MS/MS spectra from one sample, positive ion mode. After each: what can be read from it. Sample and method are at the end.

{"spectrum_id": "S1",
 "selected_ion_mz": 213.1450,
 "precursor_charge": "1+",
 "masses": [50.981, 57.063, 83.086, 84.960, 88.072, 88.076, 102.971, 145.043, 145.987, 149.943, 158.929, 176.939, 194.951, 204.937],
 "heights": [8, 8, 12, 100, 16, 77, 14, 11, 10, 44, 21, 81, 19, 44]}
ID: Unassigned. Eluted at 3.5 min.

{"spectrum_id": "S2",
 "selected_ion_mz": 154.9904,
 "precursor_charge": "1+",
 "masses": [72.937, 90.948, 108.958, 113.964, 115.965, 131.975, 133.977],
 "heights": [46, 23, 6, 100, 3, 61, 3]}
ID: Likely inorganic or metal-containing ion. Eluted at 3.8 min.

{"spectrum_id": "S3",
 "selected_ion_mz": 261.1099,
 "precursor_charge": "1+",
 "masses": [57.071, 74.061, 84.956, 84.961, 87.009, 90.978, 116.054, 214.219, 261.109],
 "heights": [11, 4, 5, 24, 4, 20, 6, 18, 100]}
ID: Composition C13H18NaO4+; not identified further. This ion alone may not settle the call. Eluted at 3.8 min.

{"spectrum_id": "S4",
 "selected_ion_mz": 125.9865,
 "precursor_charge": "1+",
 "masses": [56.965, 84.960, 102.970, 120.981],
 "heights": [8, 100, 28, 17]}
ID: Probably not a sample metabolite as such: calcium adduct ion, CaC3H4NO2+. Eluted at 3.6 min.

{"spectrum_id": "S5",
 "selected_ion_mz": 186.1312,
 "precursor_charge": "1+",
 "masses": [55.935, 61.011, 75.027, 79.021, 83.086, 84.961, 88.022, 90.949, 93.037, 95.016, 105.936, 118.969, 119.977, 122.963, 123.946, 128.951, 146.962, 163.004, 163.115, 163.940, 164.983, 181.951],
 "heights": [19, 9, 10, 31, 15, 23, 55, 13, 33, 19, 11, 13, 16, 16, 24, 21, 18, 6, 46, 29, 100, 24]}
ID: Best ion formula, uncertain: C10H20NS+. Much of the strong signal is not assigned to this ion. Eluted at 3.5 min.

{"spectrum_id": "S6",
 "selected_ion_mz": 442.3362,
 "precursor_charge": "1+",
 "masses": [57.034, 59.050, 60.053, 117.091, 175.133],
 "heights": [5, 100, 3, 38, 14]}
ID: Likely PPG (7), CC(O)COC(C)COC(C)COC(C)COC(C)COC(C)COC(C)CO (C21H44O8, [M+NH4]+). Likely class: Organooxygen compounds. Eluted at 3.6 min.
Peak formulas, by exact mass: 175.133 C9H19O3+ | 117.091 C6H13O2+ | 59.050 C3H7O+ | 57.034 C3H5O+
Chance of each structure for C21H44O8 [M+NH4]+: PPG (7), CC(O)COC(C)COC(C)COC(C)COC(C)COC(C)COC(C)CO (86%) | CC(O)COCC(C)OCC(C)OCC(C)OCC(C)OCC(C)OCC(C)O (3%) | none of these (11%)

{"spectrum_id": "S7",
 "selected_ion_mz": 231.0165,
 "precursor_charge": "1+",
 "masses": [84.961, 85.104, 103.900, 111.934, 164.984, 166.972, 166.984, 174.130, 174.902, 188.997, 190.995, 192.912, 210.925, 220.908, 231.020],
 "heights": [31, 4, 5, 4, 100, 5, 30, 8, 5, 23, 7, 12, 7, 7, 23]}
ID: Likely inorganic or metal-containing ion. Eluted at 3.6 min.

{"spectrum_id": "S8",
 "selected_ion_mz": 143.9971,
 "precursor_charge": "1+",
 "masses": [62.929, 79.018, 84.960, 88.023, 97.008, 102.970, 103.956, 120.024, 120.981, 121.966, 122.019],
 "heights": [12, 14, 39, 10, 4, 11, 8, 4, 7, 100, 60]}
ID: Likely inorganic or metal-containing ion. This scan alone may not settle the call. Eluted at 3.5 min.

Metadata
Acquired on: Q-Exactive
Run type: blank
Method: positive mode LC-MS/MS, Q-Exactive
Project: Mouse Lung Tissue Extract
